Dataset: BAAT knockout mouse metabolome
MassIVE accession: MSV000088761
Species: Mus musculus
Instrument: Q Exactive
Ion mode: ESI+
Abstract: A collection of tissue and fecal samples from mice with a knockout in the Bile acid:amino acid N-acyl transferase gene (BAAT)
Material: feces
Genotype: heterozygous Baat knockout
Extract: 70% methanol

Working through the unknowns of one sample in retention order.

{"id": 1, "precursor_mz": 330.1194, "charge": "1+", "retention_time_s": 209, "moz": [70.0651, 72.0807, 83.0601, 84.0807, 86.0962, 105.0572, 116.0706, 120.0442, 132.0442, 137.0470, 216.1128, 229.1541, 244.1076, 330.1182], "int": [22, 4, 4, 6, 6, 27, 5, 4, 100, 11, 4, 4, 18, 25], "ion": ["C4H8N+", "", "", "C5H10N+", "", "C7H7N+•", "C5H10NO2+", "", "C8H6NO+", "C7H7NO2+•", "C12H14N3O+", "", "C13H14N3O2+ loss of C2H2N2O2", "precursor"]}
Call: Ion C15H16N5O4+, likely [M+H]+ of C15H15N5O4; structure open. (p = 0.77)

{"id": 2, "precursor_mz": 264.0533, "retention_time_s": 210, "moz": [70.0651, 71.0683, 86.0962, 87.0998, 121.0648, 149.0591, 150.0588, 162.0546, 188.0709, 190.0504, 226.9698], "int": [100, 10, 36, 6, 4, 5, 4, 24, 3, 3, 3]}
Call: Low-mass fragments fit 86.0962 C5H12N+, 70.0651 C4H8N+. Commonly read as 86.0962 (leucine or isoleucine immonium), 70.0651 (proline immonium), though other structures fit. Ranked ion formulas (unconfirmed): C9H14NO6S+ 0.37.

{"id": 3, "precursor_mz": 227.1752, "retention_time_s": 211, "moz": [55.0544, 83.0854, 85.0647, 86.0963, 100.1119, 131.0856, 149.0963, 167.0700, 209.1143, 209.1645, 210.0760, 227.1749], "int": [15, 9, 6, 9, 100, 4, 4, 3, 3, 16, 6, 41], "ion": ["C4H7+", "C6H11+", "C5H9O+", "C5H12N+", "C6H14N+", "", "C10H13O+ loss of C2H10N2O", "", "", "C12H21N2O+ loss of H2O", "", "precursor"]}
Call: Tentative composition C12H23N2O2+. (p = 0.86)

{"id": 4, "precursor_mz": 467.2496, "charge": "1+", "retention_time_s": 213, "moz": [56.0497, 60.0445, 70.0650, 72.0807, 84.0444, 84.0807, 86.0961, 110.0711, 110.0963, 120.0806, 125.0709, 126.0910, 128.1069, 129.1012, 130.0863, 136.0755, 163.0860, 191.1173, 193.1334, 252.1684, 275.1757, 296.1597, 318.2165, 320.1966, 362.2063, 368.2274, 425.2375, 467.2492], "int": [3, 3, 14, 6, 3, 28, 17, 6, 5, 5, 3, 2, 2, 3, 3, 4, 3, 17, 6, 3, 5, 3, 10, 3, 17, 3, 9, 100], "ion": ["C3H6N+", "C2H6NO+", "C4H8N+", "C4H10N+", "C4H6NO+", "C5H10N+", "C5H12N+", "C5H8N3+", "C7H12N+", "C8H10N+", "C6H9N2O+", "C7H12NO+", "C7H14NO+", "C6H13N2O+", "C6H12NO2+", "C8H10NO+", "C9H11N2O+", "C11H15N2O+", "C11H17N2O+", "", "C16H23N2O2+", "C14H22N3O4+", "C18H28N3O2+", "C17H26N3O3+", "C19H28N3O4+", "", "C20H33N4O6+ loss of C2H2O", "precursor"]}
Call: Tentative composition C22H35N4O7+. Likely class: Carboxylic acids and derivatives. (p = 0.66).
Candidates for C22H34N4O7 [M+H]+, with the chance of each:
CC(=O)NC(CCCCN=c1ccn(CCCCC(NC(C)=O)C(=O)O)c(C)c1O)C(=O)O, p=0.11
none of these, p=0.89

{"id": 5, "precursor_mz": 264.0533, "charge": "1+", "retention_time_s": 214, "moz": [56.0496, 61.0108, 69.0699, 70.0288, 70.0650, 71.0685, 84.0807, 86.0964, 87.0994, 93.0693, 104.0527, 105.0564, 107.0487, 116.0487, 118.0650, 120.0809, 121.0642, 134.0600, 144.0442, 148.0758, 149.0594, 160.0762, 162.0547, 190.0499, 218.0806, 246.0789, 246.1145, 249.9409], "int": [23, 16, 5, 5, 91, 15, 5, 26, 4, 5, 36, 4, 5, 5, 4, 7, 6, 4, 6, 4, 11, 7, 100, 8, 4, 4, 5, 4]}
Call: Ranked ion formulas (unconfirmed): C9H14NO6S+ 0.69. The first would be C9H13NO6S as [M+H]+. If C9H14NO6S+: fragment formulas: 162.0547 C9H8NO2+, 144.0442 C9H6NO+, 134.0600 C8H8NO+, 121.0642 C8H9O+, 120.0809 C8H10N+, 118.0650 C8H8N+, 116.0487 C8H6N+, 107.0487 C7H7O+, 104.0527 C4H10NS+, 93.0693 C7H9+, 86.0964 C5H12N+, 84.0807 C5H10N+, 70.0650 C4H8N+, 70.0288 C3H4NO+, 69.0699 C5H9+, 61.0108 C2H5S+, 56.0496 C3H6N+.

{"id": 6, "precursor_mz": 374.2282, "retention_time_s": 215, "moz": [69.0697, 84.0444, 84.0806, 86.0962, 129.1020, 148.0602, 199.1801, 227.1750, 261.1434], "int": [5, 3, 10, 100, 4, 7, 25, 19, 9], "ion": ["C5H9+", "", "C5H10N+", "C5H12N+", "", "C5H10NO4+", "C11H23N2O+", "C12H23N2O2+", "C11H21N2O5+"]}
Call: [M+H]+ of C17H31N3O6; a weak lead is Ile-Ile-Glu, CCC(C)C(N)C(=O)NC(C(=O)NC(CCC(=O)O)C(=O)O)C(C)CC or something close to it. (p = 0.51).
Candidates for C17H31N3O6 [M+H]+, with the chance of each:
Ile-Ile-Glu, CCC(C)C(N)C(=O)NC(C(=O)NC(CCC(=O)O)C(=O)O)C(C)CC, p=0.17
Leu-Leu-Glu, CC(C)CC(N)C(=O)NC(CC(C)C)C(=O)NC(CCC(=O)O)C(=O)O, p=0.10
Ile-Leu-Glu, CCC(C)C(N)C(=O)NC(CC(C)C)C(=O)NC(CCC(=O)O)C(=O)O, p=0.07
Leu-Ile-Glu, CCC(C)C(NC(=O)C(N)CC(C)C)C(=O)NC(CCC(=O)O)C(=O)O, p=0.05
none of these, p=0.61

{"id": 7, "precursor_mz": 231.1127, "retention_time_s": 215, "moz": [55.0544, 56.0497, 69.0698, 72.0807, 86.0962, 100.0755, 112.0756, 132.1017, 168.1381, 214.0860, 214.1433, 231.1123], "int": [11, 10, 4, 100, 28, 19, 5, 9, 12, 33, 38, 26], "ion": ["C4H7+", "C3H6N+", "", "C4H10N+", "", "C5H10NO+", "C6H10NO+", "", "", "C13H12NO2+ loss of NH3", "", "precursor"]}
Call: Likely Tetrahydroharman-3-carboxylic acid, CC1NC(C(=O)O)Cc2c1[nH]c1ccccc21 (C13H14N2O2, [M+H]+). (p = 0.73).
Candidates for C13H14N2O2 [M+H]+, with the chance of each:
Tetrahydroharman-3-carboxylic acid, CC1NC(C(=O)O)Cc2c1[nH]c1ccccc21, p=0.73
CC1c2c([nH]c3ccccc23)CNC1C(=O)O, p=0.04
none of these, p=0.23

{"id": 8, "precursor_mz": 330.1194, "retention_time_s": 217, "moz": [70.0651, 74.0600, 83.0603, 86.0962, 101.0707, 104.0492, 105.0572, 112.0629, 116.0705, 120.0439, 120.0807, 121.0841, 132.0443, 133.0522, 137.0470, 171.1126, 187.1439, 199.1079, 215.1384, 216.1127, 229.1546, 244.1076, 330.1189], "int": [55, 8, 3, 13, 5, 3, 31, 3, 26, 5, 21, 7, 100, 3, 10, 3, 18, 4, 7, 3, 11, 20, 24], "ion": ["C4H8N+", "C3H8NO+", "", "", "C4H9N2O+", "", "C7H7N+•", "", "C5H10NO2+", "C7H6NO+", "C8H10N+", "", "C8H6NO+", "", "C7H7NO2+•", "", "", "", "", "", "", "C13H14N3O2+ loss of C2H2N2O2", "precursor"]}
Call: Ion C15H16N5O4+, likely [M+H]+ of C15H15N5O4; structure open. (p = 0.76)
